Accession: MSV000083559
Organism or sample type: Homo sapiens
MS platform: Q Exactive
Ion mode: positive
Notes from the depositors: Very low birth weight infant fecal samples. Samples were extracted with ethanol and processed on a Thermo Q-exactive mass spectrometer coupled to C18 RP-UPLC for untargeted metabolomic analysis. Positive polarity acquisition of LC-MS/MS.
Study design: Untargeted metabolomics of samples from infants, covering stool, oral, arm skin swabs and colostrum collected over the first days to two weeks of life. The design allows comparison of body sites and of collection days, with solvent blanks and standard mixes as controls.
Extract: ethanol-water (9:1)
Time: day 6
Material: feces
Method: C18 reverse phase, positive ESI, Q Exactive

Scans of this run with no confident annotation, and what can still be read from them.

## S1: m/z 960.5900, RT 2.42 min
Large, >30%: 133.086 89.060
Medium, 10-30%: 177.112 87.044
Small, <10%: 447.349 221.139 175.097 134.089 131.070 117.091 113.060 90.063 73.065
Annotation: Likely OCCOCCOCCOCCOCCOCCOCCOCCOCCOCCOCCOCCOCCOCCOCCOCCOCCOCCOCCOCCOCCO (C42H86O22, [M+NH4]+). Likely class: Organooxygen compounds. Confidence 0.77.
Ranked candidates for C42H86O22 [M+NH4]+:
OCCOCCOCCOCCOCCOCCOCCOCCOCCOCCOCCOCCOCCOCCOCCOCCOCCOCCOCCOCCOCCO: 77%
not listed: 23%
Annotated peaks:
87.044: C4H7O2+
89.060: C4H9O2+ (*CCOCCO)
131.070: C6H11O3+
133.086: C6H13O3+ (*CCOCCOCCO)
177.112: C8H17O4+ (*CCOCCOCCOCCO)

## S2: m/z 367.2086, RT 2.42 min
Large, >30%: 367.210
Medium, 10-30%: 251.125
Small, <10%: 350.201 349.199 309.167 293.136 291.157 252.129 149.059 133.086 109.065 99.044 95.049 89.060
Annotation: Probably not a sample metabolite as such: magnesium adduct ion, MgC16H36O5Cl+. Confidence 0.67.

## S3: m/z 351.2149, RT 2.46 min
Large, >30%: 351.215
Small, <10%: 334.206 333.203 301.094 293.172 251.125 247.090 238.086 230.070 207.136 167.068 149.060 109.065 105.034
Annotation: Ion formula probably C18H32NaO5+. Confidence 0.56.
Annotated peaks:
105.034: C7H5O+
109.065: C7H9O+
149.060: C9H9O2+
167.068: C7H12NaO3+
207.136: C11H20NaO2+
251.125: C12H20NaO4+
293.172: C15H26NaO4+
333.203: C18H30NaO4+
351.215: precursor

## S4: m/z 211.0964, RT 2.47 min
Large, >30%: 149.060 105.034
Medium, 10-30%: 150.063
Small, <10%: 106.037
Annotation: [M+H]+ of C11H14O4; a weak lead is 2-(2-Hydroxyethoxy)ethyl benzoate, O=C(OCCOCCO)c1ccccc1 or something close to it. Likely class: Benzene and substituted derivatives. Confidence 0.52.
Ranked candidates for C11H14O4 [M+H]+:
2-(2-Hydroxyethoxy)ethyl benzoate, O=C(OCCOCCO)c1ccccc1: 44%
not listed: 56%
Annotated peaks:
105.034: C7H5O+
149.060: C9H9O2+

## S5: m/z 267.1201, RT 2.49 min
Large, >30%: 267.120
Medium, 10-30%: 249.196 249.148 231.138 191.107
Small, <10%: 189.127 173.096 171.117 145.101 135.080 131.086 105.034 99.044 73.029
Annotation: Ion formula probably C12H20NaO5+. Confidence 0.56.
Annotated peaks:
73.029: C3H5O2+
99.044: C5H7O2+
105.034: C7H5O+
131.086: C10H11+
135.080: C9H11O+
145.101: C11H13+
173.096: C12H13O+
191.107: C12H15O2+
267.120: precursor

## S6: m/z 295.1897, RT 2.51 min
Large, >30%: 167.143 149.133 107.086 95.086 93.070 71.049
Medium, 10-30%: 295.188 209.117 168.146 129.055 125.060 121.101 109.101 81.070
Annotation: C17H27O4+; most likely C17H26O4 as [M+H]+. No structure assigned. Confidence 0.75.
Annotated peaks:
71.049: C4H7O+
81.070: C6H9+
93.070: C7H9+
95.086: C7H11+
107.086: C8H11+
109.101: C8H13+
121.101: C9H13+
125.060: C7H9O2+
129.055: C6H9O3+
149.133: C11H17+
167.143: C11H19O+
209.117: C12H17O3+
295.188: precursor

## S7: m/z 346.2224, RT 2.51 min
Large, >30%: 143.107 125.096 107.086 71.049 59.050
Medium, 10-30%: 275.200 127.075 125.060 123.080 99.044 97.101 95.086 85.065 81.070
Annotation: C17H32NO6+; most likely C17H28O6 as [M+NH4]+. No structure assigned. Confidence 0.85.
Annotated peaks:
59.050: C3H7O+
71.049: C4H7O+
81.070: C6H9+
85.065: C5H9O+
95.086: C7H11+
97.101: C7H13+
99.044: C5H7O2+
107.086: C8H11+
123.080: C8H11O+
125.060: C7H9O2+
125.096: C8H13O+
127.075: C7H11O2+
143.107: C8H15O2+

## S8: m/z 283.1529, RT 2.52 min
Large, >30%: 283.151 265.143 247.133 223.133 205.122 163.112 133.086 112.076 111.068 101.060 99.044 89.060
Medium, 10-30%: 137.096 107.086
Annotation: Precursor loses H2O to 265.143, 2 H2O to 247.133, C2H4O2 to 223.133, C6H10O4 to 137.096. By mass alone: 107.086 C8H11+, 89.060 C4H9O2+. Commonly read as 89.060 (polyethylene glycol unit), though other structures fit.

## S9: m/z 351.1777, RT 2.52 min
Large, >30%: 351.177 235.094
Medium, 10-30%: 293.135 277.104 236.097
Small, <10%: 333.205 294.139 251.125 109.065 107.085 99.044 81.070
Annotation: C17H28NaO6+; most likely C17H28O6 as [M+Na]+. No structure assigned. Confidence 0.88.
Annotated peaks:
109.065: C7H9O+
235.094: C11H16NaO4+
277.104: C13H18NaO5+
293.135: C14H22NaO5+
351.177: precursor

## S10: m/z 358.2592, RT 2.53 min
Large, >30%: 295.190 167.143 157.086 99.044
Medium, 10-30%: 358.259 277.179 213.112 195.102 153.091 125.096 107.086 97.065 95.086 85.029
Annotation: C19H36NO5+; most likely C19H32O5 as [M+NH4]+. No structure assigned. Confidence 0.74.
Annotated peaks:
85.029: C4H5O2+
95.086: C7H11+
97.065: C6H9O+
99.044: C5H7O2+
107.086: C8H11+
125.096: C8H13O+
153.091: C9H13O2+
157.086: C8H13O3+
167.143: C11H19O+
195.102: C11H15O3+
213.112: C11H17O4+
277.179: C17H25O3+
295.190: C17H27O4+
358.259: precursor

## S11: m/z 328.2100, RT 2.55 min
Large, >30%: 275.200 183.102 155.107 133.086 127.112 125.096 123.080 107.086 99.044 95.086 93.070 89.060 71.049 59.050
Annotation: Ion formula probably C17H30NO5+. This scan alone may not settle the call. Confidence 0.83.
Annotated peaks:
59.050: C3H7O+
71.049: C4H7O+
93.070: C7H9+
95.086: C7H11+
99.044: C5H7O2+
107.086: C8H11+
123.080: C8H11O+
125.096: C8H13O+
127.112: C8H15O+
155.107: C9H15O2+
183.102: C10H15O3+

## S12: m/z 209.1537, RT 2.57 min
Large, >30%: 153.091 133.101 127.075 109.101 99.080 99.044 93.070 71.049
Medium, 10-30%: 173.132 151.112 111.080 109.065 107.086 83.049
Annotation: C13H21O2+; most likely C13H20O2 as [M+H]+. No structure assigned. Confidence 0.82.
Annotated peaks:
71.049: C4H7O+
83.049: C5H7O+
93.070: C7H9+
99.044: C5H7O2+
99.080: C6H11O+
107.086: C8H11+
109.065: C7H9O+
109.101: C8H13+
111.080: C7H11O+
127.075: C7H11O2+
133.101: C10H13+
151.112: C10H15O+
153.091: C9H13O2+
173.132: C13H17+

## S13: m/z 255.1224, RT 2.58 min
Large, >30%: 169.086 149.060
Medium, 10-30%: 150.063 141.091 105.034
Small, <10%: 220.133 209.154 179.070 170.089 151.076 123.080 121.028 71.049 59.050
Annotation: [M+H]+ of C13H18O5; best candidate, uncertain: 2-[2-(2-hydroxyethoxy)ethoxy]ethyl benzoate, O=C(OCCOCCOCCO)c1ccccc1. Likely class: Benzene and substituted derivatives. Confidence 0.61.
Ranked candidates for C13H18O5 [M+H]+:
2-[2-(2-hydroxyethoxy)ethoxy]ethyl benzoate, O=C(OCCOCCOCCO)c1ccccc1: 61%
not listed: 39%
Annotated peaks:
59.050: C3H7O+
71.049: C4H7O+
105.034: C7H5O+
121.028: C7H5O2+
123.080: C8H11O+
141.091: C8H13O2+
149.060: C9H9O2+
151.076: C9H11O2+
169.086: C9H13O3+
179.070: C10H11O3+

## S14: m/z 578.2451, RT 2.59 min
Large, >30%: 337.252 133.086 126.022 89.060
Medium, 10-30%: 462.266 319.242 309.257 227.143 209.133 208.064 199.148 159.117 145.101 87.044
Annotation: Ion formula probably C26H44NO9S2+. Likely class: Steroids and steroid derivatives. Confidence 0.77.
Annotated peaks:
87.044: C4H7O2+
89.060: C4H9O2+
126.022: C2H8NO3S+
133.086: C6H13O3+
145.101: C11H13+
159.117: C12H15+
199.148: C15H19+
208.064: C7H14NO4S+
209.133: C16H17+
227.143: C16H19O+
309.257: C23H33+
319.242: C24H31+
337.252: C24H33O+

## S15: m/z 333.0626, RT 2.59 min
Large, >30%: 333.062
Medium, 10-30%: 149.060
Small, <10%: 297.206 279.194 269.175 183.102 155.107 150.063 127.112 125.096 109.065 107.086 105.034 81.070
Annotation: [M+Na]+ of C12H14N4O4S; best candidate, uncertain: Sulfadimethoxine, COc1cc(NS(=O)(=O)c2ccc(N)cc2)nc(OC)n1. This ion alone may not settle the call. Confidence 0.55.
Annotated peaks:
81.070: C6H9+
105.034: C7H5O+
107.086: C8H11+
109.065: C7H9O+
125.096: C8H13O+
149.060: C9H9O2+
183.102: C11H14NNa+•
333.062: precursor

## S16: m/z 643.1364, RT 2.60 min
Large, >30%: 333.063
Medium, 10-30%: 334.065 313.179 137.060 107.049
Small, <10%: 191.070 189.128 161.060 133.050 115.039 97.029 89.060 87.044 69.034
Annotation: By mass alone: 115.039 C5H7O3+, 97.029 C5H5O2+, 89.060 C4H9O2+, 87.044 C4H7O2+.

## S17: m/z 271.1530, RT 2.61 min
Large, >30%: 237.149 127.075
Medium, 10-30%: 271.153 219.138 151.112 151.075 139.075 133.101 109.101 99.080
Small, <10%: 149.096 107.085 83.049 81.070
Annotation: Ion formula probably C14H23O5+. This scan alone may not settle the call. Confidence 0.69.
Annotated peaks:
81.070: C6H9+
83.049: C5H7O+
99.080: C6H11O+
107.085: C8H11+
109.101: C8H13+
127.075: C7H11O2+
133.101: C10H13+
139.075: C8H11O2+
149.096: C10H13O+
151.075: C9H11O2+
151.112: C10H15O+
271.153: precursor

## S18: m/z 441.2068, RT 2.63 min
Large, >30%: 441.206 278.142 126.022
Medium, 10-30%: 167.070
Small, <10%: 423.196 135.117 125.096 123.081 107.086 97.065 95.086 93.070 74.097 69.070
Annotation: Ion formula probably C24H34NaO4S+. This ion alone may not settle the call.

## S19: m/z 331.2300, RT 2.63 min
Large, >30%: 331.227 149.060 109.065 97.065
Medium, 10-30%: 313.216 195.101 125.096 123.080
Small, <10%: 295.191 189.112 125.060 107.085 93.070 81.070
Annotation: By mass alone: 107.085 C8H11+, 93.070 C7H9+, 81.070 C6H9+. Candidate ion formulas, none certain: C18H35O3S+, score 0.36.

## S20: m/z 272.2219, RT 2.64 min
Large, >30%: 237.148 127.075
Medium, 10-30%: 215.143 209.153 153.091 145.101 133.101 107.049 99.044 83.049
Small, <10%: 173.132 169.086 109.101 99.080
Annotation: C15H30NO3+; most likely C15H26O3 as [M+NH4]+. No structure assigned. Confidence 0.81.
Annotated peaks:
83.049: C5H7O+
99.044: C5H7O2+
99.080: C6H11O+
107.049: C7H7O+
109.101: C8H13+
127.075: C7H11O2+
133.101: C10H13+
145.101: C11H13+
173.132: C13H17+
209.153: C13H21O2+

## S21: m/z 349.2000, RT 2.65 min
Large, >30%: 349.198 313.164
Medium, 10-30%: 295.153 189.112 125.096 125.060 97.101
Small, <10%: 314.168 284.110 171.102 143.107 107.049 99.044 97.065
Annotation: Ion formula probably C18H30NaO5+. This ion alone may not settle the call. Confidence 0.53.
Annotated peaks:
97.065: C6H9O+
97.101: C7H13+
99.044: C5H7O2+
107.049: C7H7O+
125.060: C7H9O2+
125.096: C8H13O+
143.107: C8H15O2+
171.102: C9H15O3+
189.112: C9H17O4+
349.198: precursor

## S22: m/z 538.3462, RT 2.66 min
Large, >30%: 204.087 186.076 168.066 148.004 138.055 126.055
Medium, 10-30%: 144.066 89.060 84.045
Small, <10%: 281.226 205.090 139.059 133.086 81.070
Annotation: By mass alone: 144.066 C6H10NO3+, 89.060 C4H9O2+, 84.045 C4H6NO+, 81.070 C6H9+.

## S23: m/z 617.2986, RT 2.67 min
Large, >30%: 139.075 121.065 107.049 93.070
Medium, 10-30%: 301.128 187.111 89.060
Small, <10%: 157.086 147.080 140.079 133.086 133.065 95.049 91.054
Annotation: Ion formula probably C33H45O11+. Confidence 0.79.
Annotated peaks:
89.060: C4H9O2+
91.054: C7H7+
93.070: C7H9+
95.049: C6H7O+
107.049: C7H7O+
121.065: C8H9O+
133.065: C9H9O+
133.086: C6H13O3+
139.075: C8H11O2+
147.080: C10H11O+
157.086: C8H13O3+
187.111: C13H15O+
301.128: C14H21O7+

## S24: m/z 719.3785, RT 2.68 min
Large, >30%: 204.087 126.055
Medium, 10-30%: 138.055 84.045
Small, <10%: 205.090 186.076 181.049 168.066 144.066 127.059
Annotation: Ion formula probably C34H59N2O12S+. Confidence 0.50.
Annotated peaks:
84.045: C4H6NO+
126.055: C6H8NO2+
138.055: C7H8NO2+
168.066: C8H10NO3+
186.076: C8H12NO4+
204.087: C8H14NO5+

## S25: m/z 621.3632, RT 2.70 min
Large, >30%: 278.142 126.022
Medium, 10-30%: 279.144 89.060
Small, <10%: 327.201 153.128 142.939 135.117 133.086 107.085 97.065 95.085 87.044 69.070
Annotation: By mass alone: 135.117 C10H15+, 89.060 C4H9O2+.

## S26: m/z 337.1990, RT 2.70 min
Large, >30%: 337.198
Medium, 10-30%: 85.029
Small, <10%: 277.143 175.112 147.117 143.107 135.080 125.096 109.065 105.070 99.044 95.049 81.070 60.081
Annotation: By mass alone: 147.117 C11H15+, 105.070 C8H9+, 85.029 C4H5O2+, 81.070 C6H9+, 60.081 C3H10N+. Commonly read as 85.029 (the acylcarnitine marker), though other structures fit.

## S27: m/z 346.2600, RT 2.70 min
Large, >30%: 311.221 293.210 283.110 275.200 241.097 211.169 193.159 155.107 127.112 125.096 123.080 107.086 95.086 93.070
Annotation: C18H36NO5+; most likely C18H32O5 as [M+NH4]+. No structure assigned. Confidence 0.89.
Annotated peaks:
93.070: C7H9+
95.086: C7H11+
107.086: C8H11+
123.080: C8H11O+
125.096: C8H13O+
127.112: C8H15O+
155.107: C9H15O2+
211.169: C13H23O2+
275.200: C18H27O2+
293.210: C18H29O3+
311.221: C18H31O4+

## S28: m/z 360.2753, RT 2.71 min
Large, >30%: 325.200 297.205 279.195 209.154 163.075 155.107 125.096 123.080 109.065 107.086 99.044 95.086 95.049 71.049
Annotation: By mass alone: 107.086 C8H11+, 95.086 C7H11+, 71.049 C4H7O+. Candidate ion formulas, none certain: C19H38NO5+, score 0.34.

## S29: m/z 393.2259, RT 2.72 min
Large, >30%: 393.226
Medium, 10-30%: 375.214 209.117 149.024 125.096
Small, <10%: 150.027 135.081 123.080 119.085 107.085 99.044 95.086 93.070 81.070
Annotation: C22H33O6+; most likely C22H32O6 as [M+H]+. No structure assigned. This scan alone may not settle the call. Confidence 0.77.
Annotated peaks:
81.070: C6H9+
93.070: C7H9+
95.086: C7H11+
99.044: C5H7O2+
107.085: C8H11+
119.085: C9H11+
123.080: C8H11O+
125.096: C8H13O+
135.081: C9H11O+
149.024: C8H5O3+
209.117: C12H17O3+
393.226: precursor
